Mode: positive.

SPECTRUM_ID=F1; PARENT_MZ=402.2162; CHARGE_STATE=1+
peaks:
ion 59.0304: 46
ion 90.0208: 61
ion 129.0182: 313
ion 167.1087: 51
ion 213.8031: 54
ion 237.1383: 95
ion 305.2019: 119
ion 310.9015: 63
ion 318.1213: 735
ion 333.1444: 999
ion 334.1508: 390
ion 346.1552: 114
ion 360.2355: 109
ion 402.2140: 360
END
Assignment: Ion formula C25H28N3O2+; adduct and structure open. This scan alone may not settle the call. It comes off at 10.7 min.

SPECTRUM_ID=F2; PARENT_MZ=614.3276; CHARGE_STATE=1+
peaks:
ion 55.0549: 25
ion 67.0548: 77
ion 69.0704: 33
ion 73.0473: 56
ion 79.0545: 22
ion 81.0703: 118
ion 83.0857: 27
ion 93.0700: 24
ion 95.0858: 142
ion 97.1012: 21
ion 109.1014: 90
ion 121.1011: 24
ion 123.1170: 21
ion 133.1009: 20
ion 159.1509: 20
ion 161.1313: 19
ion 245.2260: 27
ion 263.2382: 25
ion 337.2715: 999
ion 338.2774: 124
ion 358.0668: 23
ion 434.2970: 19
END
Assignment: Main product ions: 337.2715 C21H37O3+, 95.0858 C7H11+. Likely the lipid LPI 18:2 (C27H49O12P, [M+NH4]+). Confidence 0.84. It comes off at 11.1 min.

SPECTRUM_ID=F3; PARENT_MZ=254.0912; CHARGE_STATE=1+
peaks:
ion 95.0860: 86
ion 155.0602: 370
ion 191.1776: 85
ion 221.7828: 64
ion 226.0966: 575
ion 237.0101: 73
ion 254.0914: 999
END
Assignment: Fragment formulas: 226.0966 C13H12N3O+, 155.0602 C10H7N2+. Ion formula probably C14H12N3O2+. Confidence 0.72. It comes off at 9.7 min.
Chance of each structure for C14H11N3O2 [M+H]+: 0.12 COc1ccc2c(C=O)nc(-c3ccccn3)n2c1 | 0.03 Nc1c(-c2ccc(O)cc2)ccn2ncc(C=O)c12 | 0.85 other

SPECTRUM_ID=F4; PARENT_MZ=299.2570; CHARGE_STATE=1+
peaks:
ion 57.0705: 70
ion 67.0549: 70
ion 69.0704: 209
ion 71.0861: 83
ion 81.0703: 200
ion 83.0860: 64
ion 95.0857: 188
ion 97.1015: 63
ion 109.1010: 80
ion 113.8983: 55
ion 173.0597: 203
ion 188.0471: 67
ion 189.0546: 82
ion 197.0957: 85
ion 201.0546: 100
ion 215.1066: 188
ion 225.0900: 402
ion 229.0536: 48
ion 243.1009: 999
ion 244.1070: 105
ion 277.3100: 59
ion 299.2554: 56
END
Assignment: Main product ions: 81.0703 C6H9+, 69.0704 C5H9+. Ion formula C18H35O3+; adduct and structure open. Much of the strong signal is not assigned to this ion. It comes off at 10.8 min.

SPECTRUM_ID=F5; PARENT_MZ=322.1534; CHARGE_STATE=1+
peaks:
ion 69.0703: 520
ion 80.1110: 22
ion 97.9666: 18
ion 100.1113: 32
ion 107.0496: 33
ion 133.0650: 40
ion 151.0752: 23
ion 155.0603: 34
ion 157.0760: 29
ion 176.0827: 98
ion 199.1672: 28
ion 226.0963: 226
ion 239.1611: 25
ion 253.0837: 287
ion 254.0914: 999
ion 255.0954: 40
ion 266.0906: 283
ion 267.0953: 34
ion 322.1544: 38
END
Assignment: Fragments: 266.0906 C15H12N3O2+, 254.0914 C14H12N3O2+, 69.0703 C5H9+. Tentatively C=CC(C)(C)c1[nH]c2ccccc2c1C=c1nc(O)c(=C)[nH]c1=O (C19H19N3O2, [M+H]+). Likely class: Indoles and derivatives. Confidence 0.68. It comes off at 9.4 min.
Chance of each structure for C19H19N3O2 [M+H]+: 0.68 C=CC(C)(C)c1[nH]c2ccccc2c1C=c1nc(O)c(=C)[nH]c1=O | 0.32 other

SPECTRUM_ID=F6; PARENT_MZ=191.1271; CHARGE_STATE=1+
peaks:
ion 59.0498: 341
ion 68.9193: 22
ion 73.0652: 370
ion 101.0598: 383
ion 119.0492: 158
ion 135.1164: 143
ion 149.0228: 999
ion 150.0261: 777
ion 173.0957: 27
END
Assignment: Fragments: 101.0598 C5H9O2+, 73.0652 C4H9O+, 59.0498 C3H7O+. Likely formula C9H18O4 ([M+H]+, ion C9H19O4+). It comes off at 10.0 min.

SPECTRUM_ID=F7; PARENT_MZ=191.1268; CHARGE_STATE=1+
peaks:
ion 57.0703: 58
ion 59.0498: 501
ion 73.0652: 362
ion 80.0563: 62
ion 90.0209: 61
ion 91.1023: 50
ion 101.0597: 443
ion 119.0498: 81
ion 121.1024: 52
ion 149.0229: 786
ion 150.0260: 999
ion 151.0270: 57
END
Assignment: Peaks explained: 101.0597 C5H9O2+, 73.0652 C4H9O+, 59.0498 C3H7O+, 57.0703 C4H9+. Likely formula C9H18O4 ([M+H]+, ion C9H19O4+). Much of the strong signal is not assigned to this ion. It comes off at 10.7 min.

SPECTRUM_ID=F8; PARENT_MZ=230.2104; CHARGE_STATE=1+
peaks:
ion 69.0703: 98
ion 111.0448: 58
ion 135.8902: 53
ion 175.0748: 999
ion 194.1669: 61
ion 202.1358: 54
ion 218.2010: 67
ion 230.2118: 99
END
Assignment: Ion formula probably C13H28NO2+. This scan alone may not settle the call. Much of the strong signal is not assigned to this ion. It comes off at 10.8 min.

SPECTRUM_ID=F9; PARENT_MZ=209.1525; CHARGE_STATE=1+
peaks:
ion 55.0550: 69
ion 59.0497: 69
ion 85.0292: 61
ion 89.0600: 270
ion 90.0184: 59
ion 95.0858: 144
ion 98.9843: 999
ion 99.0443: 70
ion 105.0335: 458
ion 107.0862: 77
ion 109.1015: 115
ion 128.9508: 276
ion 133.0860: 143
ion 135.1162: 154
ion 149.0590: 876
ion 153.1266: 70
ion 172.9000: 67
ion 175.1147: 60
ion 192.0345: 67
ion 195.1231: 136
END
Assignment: Ion formula probably C13H21O2+. This scan alone may not settle the call. Much of the strong signal is not assigned to this ion. It comes off at 9.5 min.

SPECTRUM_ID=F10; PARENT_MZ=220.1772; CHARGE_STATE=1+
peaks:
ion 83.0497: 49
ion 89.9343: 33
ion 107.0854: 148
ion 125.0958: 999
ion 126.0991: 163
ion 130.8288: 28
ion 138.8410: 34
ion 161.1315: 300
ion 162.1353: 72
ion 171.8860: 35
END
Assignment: Likely formula C15H22O ([M+H]+, ion C15H23O+). What was isolated is the M+1 isotope of that ion. Confidence 0.78. It comes off at 10.6 min.

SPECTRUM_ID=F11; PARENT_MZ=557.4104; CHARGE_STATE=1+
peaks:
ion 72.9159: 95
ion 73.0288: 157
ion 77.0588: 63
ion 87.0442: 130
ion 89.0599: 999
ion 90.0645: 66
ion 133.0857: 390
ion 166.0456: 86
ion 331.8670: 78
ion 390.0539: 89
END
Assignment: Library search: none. No confident formula. Small ions: 89.0599 C4H9O2+, 87.0442 C4H7O2+, 77.0588 C3H9O2+, 73.0288 C3H5O2+. Often a marker: 89.0599 (polyethylene glycol unit); isomers are possible. It comes off at 11.4 min.

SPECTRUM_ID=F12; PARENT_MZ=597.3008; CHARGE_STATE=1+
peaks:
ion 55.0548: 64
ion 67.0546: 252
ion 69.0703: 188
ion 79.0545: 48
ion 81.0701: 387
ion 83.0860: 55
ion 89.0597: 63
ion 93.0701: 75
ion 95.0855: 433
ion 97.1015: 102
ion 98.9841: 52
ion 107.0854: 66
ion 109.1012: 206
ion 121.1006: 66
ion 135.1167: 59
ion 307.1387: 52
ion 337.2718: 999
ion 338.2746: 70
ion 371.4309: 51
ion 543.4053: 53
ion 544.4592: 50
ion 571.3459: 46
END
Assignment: Fragment formulas: 337.2718 C21H37O3+, 95.0855 C7H11+, 81.0701 C6H9+, 67.0546 C5H7+. Likely the lipid LPI 18:2 (C27H49O12P, [M+H]+). Confidence 0.78. It comes off at 11.5 min.

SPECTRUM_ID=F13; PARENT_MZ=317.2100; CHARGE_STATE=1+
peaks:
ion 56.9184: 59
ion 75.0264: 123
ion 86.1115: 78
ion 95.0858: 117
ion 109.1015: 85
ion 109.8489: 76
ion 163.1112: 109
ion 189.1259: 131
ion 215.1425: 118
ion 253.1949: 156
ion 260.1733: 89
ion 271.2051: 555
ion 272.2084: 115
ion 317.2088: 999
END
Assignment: Main product ions: 271.2051 C19H27O+, 253.1949 C19H25+. Likely formula C20H28O3 ([M+H]+, ion C20H29O3+). Confidence 0.75. It comes off at 9.5 min.

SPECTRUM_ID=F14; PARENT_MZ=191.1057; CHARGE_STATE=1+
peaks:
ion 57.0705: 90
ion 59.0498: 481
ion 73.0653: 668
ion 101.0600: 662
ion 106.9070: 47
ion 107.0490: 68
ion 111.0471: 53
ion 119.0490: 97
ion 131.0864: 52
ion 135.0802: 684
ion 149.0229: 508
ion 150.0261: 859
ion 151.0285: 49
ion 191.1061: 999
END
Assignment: Ion formula probably C12H15O2+. Possibly formed in the source. Confidence 0.81. It comes off at 9.5 min.

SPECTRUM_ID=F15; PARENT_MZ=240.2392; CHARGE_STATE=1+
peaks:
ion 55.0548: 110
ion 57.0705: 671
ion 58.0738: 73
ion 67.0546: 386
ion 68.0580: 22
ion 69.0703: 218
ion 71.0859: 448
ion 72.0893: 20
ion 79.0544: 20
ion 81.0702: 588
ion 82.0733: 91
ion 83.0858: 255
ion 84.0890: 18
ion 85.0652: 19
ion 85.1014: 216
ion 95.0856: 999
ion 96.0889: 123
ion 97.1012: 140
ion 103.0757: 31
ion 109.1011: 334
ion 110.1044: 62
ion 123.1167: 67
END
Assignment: Likely formula C16H32O2 ([M+H-H2O]+, ion C16H31O+). Likely class: Fatty Acyls. What was isolated is the M+1 isotope of that ion. Confidence 0.92. It comes off at 11.3 min.

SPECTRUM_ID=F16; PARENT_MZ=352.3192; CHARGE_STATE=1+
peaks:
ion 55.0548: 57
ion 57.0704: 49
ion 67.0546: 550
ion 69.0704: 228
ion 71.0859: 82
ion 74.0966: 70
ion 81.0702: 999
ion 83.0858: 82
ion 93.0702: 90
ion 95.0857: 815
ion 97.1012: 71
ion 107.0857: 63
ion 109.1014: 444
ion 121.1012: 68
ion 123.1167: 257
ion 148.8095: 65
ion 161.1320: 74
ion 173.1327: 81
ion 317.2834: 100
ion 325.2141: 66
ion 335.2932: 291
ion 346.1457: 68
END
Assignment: Fragment formulas: 95.0857 C7H11+, 81.0702 C6H9+, 67.0546 C5H7+. Likely formula C22H38O2 ([M+NH4]+, ion C22H42NO2+). Likely class: Fatty Acyls. Confidence 0.90. It comes off at 11.0 min.

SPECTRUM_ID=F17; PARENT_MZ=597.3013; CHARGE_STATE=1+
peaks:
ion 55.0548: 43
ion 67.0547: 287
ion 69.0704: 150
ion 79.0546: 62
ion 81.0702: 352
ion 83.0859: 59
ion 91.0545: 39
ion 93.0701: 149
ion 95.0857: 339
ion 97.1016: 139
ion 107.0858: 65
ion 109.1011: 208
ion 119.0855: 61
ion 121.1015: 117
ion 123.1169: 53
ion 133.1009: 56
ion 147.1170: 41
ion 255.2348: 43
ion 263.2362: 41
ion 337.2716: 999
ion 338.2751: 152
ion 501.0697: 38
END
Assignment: Fragments: 337.2716 C21H37O3+, 109.1011 C8H13+, 95.0857 C7H11+, 81.0702 C6H9+, 69.0704 C5H9+, 67.0547 C5H7+. Likely the lipid LPI 18:2 (C27H49O12P, [M+H]+). Confidence 0.83. It comes off at 10.5 min.

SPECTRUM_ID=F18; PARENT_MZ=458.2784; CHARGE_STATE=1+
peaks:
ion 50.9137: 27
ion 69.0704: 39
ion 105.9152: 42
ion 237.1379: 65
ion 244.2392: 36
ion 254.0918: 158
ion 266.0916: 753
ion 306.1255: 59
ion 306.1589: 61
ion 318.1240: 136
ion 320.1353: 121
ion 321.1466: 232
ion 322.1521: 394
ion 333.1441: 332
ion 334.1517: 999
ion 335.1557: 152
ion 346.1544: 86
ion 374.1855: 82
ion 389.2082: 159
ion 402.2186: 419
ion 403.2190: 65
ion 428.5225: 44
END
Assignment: Likely formula C29H35N3O2 ([M+H]+, ion C29H36N3O2+). It comes off at 10.7 min.

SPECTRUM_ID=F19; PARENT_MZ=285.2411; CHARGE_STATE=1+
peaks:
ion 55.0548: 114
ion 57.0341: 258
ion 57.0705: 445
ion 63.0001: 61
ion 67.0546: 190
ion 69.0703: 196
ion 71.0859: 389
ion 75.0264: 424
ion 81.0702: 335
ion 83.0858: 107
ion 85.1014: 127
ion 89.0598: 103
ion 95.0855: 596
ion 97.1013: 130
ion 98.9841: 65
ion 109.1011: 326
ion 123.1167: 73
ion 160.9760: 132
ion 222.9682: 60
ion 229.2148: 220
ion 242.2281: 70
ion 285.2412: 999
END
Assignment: Fragment formulas: 95.0855 C7H11+, 57.0705 C4H9+. Ion formula probably C17H33O3+. Confidence 0.80. It comes off at 10.5 min.

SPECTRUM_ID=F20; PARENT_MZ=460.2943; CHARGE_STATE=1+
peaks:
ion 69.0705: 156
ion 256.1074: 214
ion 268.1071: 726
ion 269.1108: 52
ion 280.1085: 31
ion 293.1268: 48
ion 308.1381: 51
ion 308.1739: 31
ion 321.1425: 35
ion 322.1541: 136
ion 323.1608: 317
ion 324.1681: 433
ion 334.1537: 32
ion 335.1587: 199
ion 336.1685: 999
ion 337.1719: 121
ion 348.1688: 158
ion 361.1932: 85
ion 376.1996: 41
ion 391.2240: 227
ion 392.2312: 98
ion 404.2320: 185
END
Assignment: Fragments: 336.1685 C20H22N3O2+, 324.1681 C19H22N3O2+, 268.1071 C15H14N3O2+. Tentatively Dehydroechinulin, C=CC(C)(C)c1[nH]c2c(CC=C(C)C)cc(CC=C(C)C)cc2c1C=C1NC(=O)C(C)NC1=O or a related isomer (C29H37N3O2, [M+H]+). Confidence 0.50. It comes off at 10.1 min.
Chance of each structure for C29H37N3O2 [M+H]+: 0.15 Dehydroechinulin, C=CC(C)(C)c1[nH]c2c(CC=C(C)C)cc(CC=C(C)C)cc2c1C=C1NC(=O)C(C)NC1=O | 0.09 Cristatin A, C=CC(C)(C)c1[nH]c2c(CC=C(C)C)c(CC=C(C)C)ccc2c1C=C1NC(=O)C(C)NC1=O | 0.08 Dehydrovariecolorin L, C=CC(C)(C)c1[nH]c2ccc(CC=C(C)C)c(CC=C(C)C)c2c1C=C1NC(=O)C(C)NC1=O | 0.68 other

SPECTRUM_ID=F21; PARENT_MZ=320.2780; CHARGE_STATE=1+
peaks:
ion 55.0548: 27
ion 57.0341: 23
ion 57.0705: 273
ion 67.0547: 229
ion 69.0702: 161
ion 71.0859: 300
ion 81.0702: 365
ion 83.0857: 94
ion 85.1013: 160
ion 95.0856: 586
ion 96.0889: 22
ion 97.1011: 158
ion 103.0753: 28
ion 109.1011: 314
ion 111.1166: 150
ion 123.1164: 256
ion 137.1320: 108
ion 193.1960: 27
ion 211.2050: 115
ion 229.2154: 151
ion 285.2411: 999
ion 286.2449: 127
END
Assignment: Main product ions: 285.2411 C17H33O3+, 95.0856 C7H11+. Likely formula C17H34O4 ([M+NH4]+, ion C17H38NO4+). Likely class: Glycerolipids. Confidence 0.99. It comes off at 10.5 min.

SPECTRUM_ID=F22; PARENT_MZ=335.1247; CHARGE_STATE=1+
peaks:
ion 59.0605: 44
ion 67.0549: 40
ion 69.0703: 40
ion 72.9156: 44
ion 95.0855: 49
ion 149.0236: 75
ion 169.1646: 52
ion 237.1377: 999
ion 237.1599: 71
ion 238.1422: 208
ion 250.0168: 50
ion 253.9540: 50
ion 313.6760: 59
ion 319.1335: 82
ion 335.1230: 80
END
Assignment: Ion formula C19H20NaO4+; adduct and structure open. Another ion of the same compound would help confirm this. Much of the strong signal is not assigned to this ion. It comes off at 9.6 min.

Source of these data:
Organisms in the study include: Bacteria, Fungi
MS platform: Q Exactive Plus
This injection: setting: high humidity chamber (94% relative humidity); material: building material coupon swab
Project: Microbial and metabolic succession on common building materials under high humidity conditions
